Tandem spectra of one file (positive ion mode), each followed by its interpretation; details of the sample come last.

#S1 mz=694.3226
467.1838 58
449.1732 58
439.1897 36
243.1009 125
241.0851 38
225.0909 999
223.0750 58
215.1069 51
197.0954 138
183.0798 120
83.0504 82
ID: C38H48NO11+; most likely C38H44O11 as [M+NH4]+. No structure assigned. Confidence 0.73. Retention 4.8 min.
Chance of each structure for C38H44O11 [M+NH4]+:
Chlorahololide D, CC=C(C)C(=O)OCC1(O)C2CC2C2(C)C1CC1=C(COC(C)=O)C(=O)OC13C1C(=C(C)C(=O)OC)C(=O)C(O)C4(C)C1=C(CC32)C1CC14: 41%
not listed: 59%

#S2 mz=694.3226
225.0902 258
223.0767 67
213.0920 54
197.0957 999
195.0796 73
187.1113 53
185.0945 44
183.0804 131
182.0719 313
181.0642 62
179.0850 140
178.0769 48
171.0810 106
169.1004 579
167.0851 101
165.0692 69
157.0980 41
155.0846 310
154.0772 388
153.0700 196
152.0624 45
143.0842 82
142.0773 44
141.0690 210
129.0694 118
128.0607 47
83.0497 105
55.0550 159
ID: Best ion formula, uncertain: C38H48NO11+. Confidence 0.53. Retention 4.8 min.
Chance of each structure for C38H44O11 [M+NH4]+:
Chlorahololide D, CC=C(C)C(=O)OCC1(O)C2CC2C2(C)C1CC1=C(COC(C)=O)C(=O)OC13C1C(=C(C)C(=O)OC)C(=O)C(O)C4(C)C1=C(CC32)C1CC14: 36%
not listed: 64%

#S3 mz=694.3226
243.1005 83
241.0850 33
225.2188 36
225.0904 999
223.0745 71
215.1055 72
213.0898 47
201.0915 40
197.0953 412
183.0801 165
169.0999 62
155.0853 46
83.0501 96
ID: Tentatively Chlorahololide D, CC=C(C)C(=O)OCC1(O)C2CC2C2(C)C1CC1=C(COC(C)=O)C(=O)OC13C1C(=C(C)C(=O)OC)C(=O)C(O)C4(C)C1=C(CC32)C1CC14 (C38H44O11, [M+NH4]+). Confidence 0.51. Retention 4.8 min.
Chance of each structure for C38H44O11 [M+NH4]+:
Chlorahololide D, CC=C(C)C(=O)OCC1(O)C2CC2C2(C)C1CC1=C(COC(C)=O)C(=O)OC13C1C(=C(C)C(=O)OC)C(=O)C(O)C4(C)C1=C(CC32)C1CC14: 51%
COC(=O)C(C)=C1C(=O)C(O)C2(C)C3=C(CC4C5(OC(=O)C(COC(C)=O)=C5CC5C(O)(COC(=O)C=C(C)C)C6CC6C54C)C13)C1CC12: 5%
not listed: 44%

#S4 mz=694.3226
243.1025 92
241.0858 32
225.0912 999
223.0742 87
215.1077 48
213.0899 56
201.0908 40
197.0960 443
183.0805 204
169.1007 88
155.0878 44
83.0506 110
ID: Tentatively Chlorahololide D, CC=C(C)C(=O)OCC1(O)C2CC2C2(C)C1CC1=C(COC(C)=O)C(=O)OC13C1C(=C(C)C(=O)OC)C(=O)C(O)C4(C)C1=C(CC32)C1CC14 (C38H44O11, [M+NH4]+). Likely class: Prenol lipids. Confidence 0.51. Retention 4.9 min.
Chance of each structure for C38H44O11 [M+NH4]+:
Chlorahololide D, CC=C(C)C(=O)OCC1(O)C2CC2C2(C)C1CC1=C(COC(C)=O)C(=O)OC13C1C(=C(C)C(=O)OC)C(=O)C(O)C4(C)C1=C(CC32)C1CC14: 51%
COC(=O)C(C)=C1C(=O)C(O)C2(C)C3=C(CC4C5(OC(=O)C(COC(C)=O)=C5CC5C(O)(COC(=O)C=C(C)C)C6CC6C54C)C13)C1CC12: 5%
not listed: 44%

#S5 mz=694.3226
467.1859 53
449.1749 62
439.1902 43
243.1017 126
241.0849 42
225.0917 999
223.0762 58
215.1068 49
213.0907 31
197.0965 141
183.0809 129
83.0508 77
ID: C38H48NO11+; most likely C38H44O11 as [M+NH4]+. No structure assigned. Confidence 0.73. Retention 4.8 min.
Chance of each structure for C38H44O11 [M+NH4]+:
Chlorahololide D, CC=C(C)C(=O)OCC1(O)C2CC2C2(C)C1CC1=C(COC(C)=O)C(=O)OC13C1C(=C(C)C(=O)OC)C(=O)C(O)C4(C)C1=C(CC32)C1CC14: 41%
not listed: 59%

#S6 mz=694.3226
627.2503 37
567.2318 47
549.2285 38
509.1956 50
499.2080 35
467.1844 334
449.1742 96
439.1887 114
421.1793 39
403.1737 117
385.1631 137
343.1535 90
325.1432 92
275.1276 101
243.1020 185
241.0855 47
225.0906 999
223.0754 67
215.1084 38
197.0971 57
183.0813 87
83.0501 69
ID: C38H48NO11+; most likely C38H44O11 as [M+NH4]+. No structure assigned. Confidence 0.75. Retention 4.9 min.
Chance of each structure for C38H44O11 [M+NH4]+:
Chlorahololide D, CC=C(C)C(=O)OCC1(O)C2CC2C2(C)C1CC1=C(COC(C)=O)C(=O)OC13C1C(=C(C)C(=O)OC)C(=O)C(O)C4(C)C1=C(CC32)C1CC14: 41%
not listed: 59%

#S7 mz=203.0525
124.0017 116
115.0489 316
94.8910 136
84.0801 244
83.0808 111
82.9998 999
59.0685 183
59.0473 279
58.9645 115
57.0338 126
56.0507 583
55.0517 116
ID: Small ions: 57.0338 C3H5O+. No formula scored well. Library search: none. Retention 1.4 min.

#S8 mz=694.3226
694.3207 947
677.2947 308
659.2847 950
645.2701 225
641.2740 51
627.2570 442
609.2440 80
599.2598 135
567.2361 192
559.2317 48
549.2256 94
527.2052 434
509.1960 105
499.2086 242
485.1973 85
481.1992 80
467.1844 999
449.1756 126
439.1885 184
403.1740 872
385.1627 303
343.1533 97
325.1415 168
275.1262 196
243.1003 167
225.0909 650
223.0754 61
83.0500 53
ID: Losses from the precursor: NH3 to 677.2947, H2O + NH3 to 659.2847. C38H48NO11+; most likely C38H44O11 as [M+NH4]+. No structure assigned. Confidence 0.72. Retention 4.8 min.
Chance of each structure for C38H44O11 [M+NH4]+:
Chlorahololide D, CC=C(C)C(=O)OCC1(O)C2CC2C2(C)C1CC1=C(COC(C)=O)C(=O)OC13C1C(=C(C)C(=O)OC)C(=O)C(O)C4(C)C1=C(CC32)C1CC14: 41%
not listed: 59%

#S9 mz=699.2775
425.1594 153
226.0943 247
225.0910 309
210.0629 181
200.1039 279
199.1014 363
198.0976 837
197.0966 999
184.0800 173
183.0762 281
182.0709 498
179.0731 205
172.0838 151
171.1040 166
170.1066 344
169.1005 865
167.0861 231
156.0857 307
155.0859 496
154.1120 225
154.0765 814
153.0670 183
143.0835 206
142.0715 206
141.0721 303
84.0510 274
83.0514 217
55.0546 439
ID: Best ion formula, uncertain: C38H44NaO11+. This ion alone may not settle the call. Confidence 0.73. Retention 4.9 min.

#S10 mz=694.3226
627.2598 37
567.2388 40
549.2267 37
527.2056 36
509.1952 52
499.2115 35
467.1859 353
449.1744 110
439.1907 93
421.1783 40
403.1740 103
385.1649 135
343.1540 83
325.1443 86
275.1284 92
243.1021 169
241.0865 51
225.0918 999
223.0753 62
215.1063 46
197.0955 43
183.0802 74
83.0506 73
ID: C38H48NO11+; most likely C38H44O11 as [M+NH4]+. No structure assigned. Confidence 0.75. Retention 4.8 min.
Chance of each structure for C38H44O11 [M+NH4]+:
Chlorahololide D, CC=C(C)C(=O)OCC1(O)C2CC2C2(C)C1CC1=C(COC(C)=O)C(=O)OC13C1C(=C(C)C(=O)OC)C(=O)C(O)C4(C)C1=C(CC32)C1CC14: 41%
not listed: 59%

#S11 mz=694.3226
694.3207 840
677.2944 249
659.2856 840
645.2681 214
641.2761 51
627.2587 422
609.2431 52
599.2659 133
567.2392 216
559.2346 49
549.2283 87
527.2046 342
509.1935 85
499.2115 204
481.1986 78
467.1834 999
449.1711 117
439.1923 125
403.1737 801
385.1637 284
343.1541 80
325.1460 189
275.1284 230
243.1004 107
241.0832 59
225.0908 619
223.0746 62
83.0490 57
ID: Losses from the precursor: NH3 to 677.2944, H2O + NH3 to 659.2856. C38H48NO11+; most likely C38H44O11 as [M+NH4]+. No structure assigned. Confidence 0.72. Retention 4.9 min.
Chance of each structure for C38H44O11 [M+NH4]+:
Chlorahololide D, CC=C(C)C(=O)OCC1(O)C2CC2C2(C)C1CC1=C(COC(C)=O)C(=O)OC13C1C(=C(C)C(=O)OC)C(=O)C(O)C4(C)C1=C(CC32)C1CC14: 41%
not listed: 59%

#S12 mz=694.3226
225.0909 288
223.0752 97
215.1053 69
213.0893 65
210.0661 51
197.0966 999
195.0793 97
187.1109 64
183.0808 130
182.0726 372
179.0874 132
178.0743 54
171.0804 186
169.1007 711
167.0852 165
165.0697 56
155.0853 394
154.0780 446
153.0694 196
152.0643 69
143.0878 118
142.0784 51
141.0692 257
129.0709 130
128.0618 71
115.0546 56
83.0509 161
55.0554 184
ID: Best ion formula, uncertain: C38H48NO11+. Confidence 0.53. Retention 4.9 min.
Chance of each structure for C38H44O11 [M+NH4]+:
Chlorahololide D, CC=C(C)C(=O)OCC1(O)C2CC2C2(C)C1CC1=C(COC(C)=O)C(=O)OC13C1C(=C(C)C(=O)OC)C(=O)C(O)C4(C)C1=C(CC32)C1CC14: 36%
not listed: 64%

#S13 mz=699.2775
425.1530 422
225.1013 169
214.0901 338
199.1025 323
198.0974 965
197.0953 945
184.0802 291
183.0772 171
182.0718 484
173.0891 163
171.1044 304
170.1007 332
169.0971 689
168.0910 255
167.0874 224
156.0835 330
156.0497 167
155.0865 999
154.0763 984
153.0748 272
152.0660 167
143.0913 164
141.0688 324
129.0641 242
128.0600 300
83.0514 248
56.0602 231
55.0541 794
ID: Best ion formula, uncertain: C38H44NaO11+. This ion alone may not settle the call. Retention 4.8 min.

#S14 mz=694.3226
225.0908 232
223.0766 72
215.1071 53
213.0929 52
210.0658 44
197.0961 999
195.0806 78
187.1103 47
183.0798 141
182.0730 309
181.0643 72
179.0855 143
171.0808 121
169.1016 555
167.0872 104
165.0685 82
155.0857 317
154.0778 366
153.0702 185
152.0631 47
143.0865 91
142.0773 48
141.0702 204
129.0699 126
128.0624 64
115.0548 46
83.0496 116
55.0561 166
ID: Best ion formula, uncertain: C38H48NO11+. Confidence 0.53. Retention 4.8 min.
Chance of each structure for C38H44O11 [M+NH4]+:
Chlorahololide D, CC=C(C)C(=O)OCC1(O)C2CC2C2(C)C1CC1=C(COC(C)=O)C(=O)OC13C1C(=C(C)C(=O)OC)C(=O)C(O)C4(C)C1=C(CC32)C1CC14: 36%
not listed: 64%

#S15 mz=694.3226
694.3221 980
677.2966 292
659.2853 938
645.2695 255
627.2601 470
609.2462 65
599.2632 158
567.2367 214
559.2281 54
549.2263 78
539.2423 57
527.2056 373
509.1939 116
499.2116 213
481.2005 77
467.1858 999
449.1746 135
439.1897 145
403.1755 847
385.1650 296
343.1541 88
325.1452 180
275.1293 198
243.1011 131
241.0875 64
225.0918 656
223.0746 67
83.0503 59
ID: Losses from the precursor: NH3 to 677.2966, H2O + NH3 to 659.2853. C38H48NO11+; most likely C38H44O11 as [M+NH4]+. No structure assigned. Confidence 0.72. Retention 4.8 min.
Chance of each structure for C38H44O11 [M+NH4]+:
Chlorahololide D, CC=C(C)C(=O)OCC1(O)C2CC2C2(C)C1CC1=C(COC(C)=O)C(=O)OC13C1C(=C(C)C(=O)OC)C(=O)C(O)C4(C)C1=C(CC32)C1CC14: 41%
not listed: 59%

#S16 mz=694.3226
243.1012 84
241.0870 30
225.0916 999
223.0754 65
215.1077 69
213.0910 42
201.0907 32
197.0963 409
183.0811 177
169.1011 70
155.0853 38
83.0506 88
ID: Tentatively Chlorahololide D, CC=C(C)C(=O)OCC1(O)C2CC2C2(C)C1CC1=C(COC(C)=O)C(=O)OC13C1C(=C(C)C(=O)OC)C(=O)C(O)C4(C)C1=C(CC32)C1CC14 (C38H44O11, [M+NH4]+). Confidence 0.51. Retention 4.8 min.
Chance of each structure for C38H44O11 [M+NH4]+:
Chlorahololide D, CC=C(C)C(=O)OCC1(O)C2CC2C2(C)C1CC1=C(COC(C)=O)C(=O)OC13C1C(=C(C)C(=O)OC)C(=O)C(O)C4(C)C1=C(CC32)C1CC14: 51%
COC(=O)C(C)=C1C(=O)C(O)C2(C)C3=C(CC4C5(OC(=O)C(COC(C)=O)=C5CC5C(O)(COC(=O)C=C(C)C)C6CC6C54C)C13)C1CC12: 5%
not listed: 44%

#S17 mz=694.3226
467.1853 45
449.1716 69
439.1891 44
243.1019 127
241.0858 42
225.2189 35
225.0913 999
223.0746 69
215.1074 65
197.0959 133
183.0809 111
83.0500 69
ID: Tentatively Chlorahololide D, CC=C(C)C(=O)OCC1(O)C2CC2C2(C)C1CC1=C(COC(C)=O)C(=O)OC13C1C(=C(C)C(=O)OC)C(=O)C(O)C4(C)C1=C(CC32)C1CC14 (C38H44O11, [M+NH4]+). Confidence 0.51. Retention 4.9 min.
Chance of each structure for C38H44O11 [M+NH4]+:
Chlorahololide D, CC=C(C)C(=O)OCC1(O)C2CC2C2(C)C1CC1=C(COC(C)=O)C(=O)OC13C1C(=C(C)C(=O)OC)C(=O)C(O)C4(C)C1=C(CC32)C1CC14: 51%
COC(=O)C(C)=C1C(=O)C(O)C2(C)C3=C(CC4C5(OC(=O)C(COC(C)=O)=C5CC5C(O)(COC(=O)C=C(C)C)C6CC6C54C)C13)C1CC12: 5%
not listed: 44%

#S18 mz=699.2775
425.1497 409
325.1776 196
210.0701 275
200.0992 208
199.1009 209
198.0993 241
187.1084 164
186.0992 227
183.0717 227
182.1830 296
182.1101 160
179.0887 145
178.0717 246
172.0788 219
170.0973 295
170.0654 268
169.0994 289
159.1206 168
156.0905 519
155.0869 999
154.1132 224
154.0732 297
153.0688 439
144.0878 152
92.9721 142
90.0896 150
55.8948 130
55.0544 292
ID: Best ion formula, uncertain: C38H44NaO11+. This ion alone may not settle the call. Much of the strong signal is not assigned to this ion. Retention 5.0 min.

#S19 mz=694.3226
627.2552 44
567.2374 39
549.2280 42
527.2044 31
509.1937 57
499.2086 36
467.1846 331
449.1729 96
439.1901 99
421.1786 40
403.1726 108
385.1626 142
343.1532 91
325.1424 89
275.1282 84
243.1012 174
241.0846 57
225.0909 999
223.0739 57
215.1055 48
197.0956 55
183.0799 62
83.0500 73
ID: C38H48NO11+; most likely C38H44O11 as [M+NH4]+. No structure assigned. Confidence 0.75. Retention 4.8 min.
Chance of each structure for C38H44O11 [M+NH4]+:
Chlorahololide D, CC=C(C)C(=O)OCC1(O)C2CC2C2(C)C1CC1=C(COC(C)=O)C(=O)OC13C1C(=C(C)C(=O)OC)C(=O)C(O)C4(C)C1=C(CC32)C1CC14: 41%
not listed: 59%

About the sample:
Source: Sarcandra glabra
Acquired on: 6520B Q-TOF LC/MS
Preparation in this study: Purified compound standards analysed by LC-MS/MS on an Agilent 6520B Q-TOF in positive ion mode.
Material: lindenane sesquiterpenoid standard, formula C38H44O11
Run type: standard
Project: Lindenane sesquiterpenoids from Sarcandra glabra
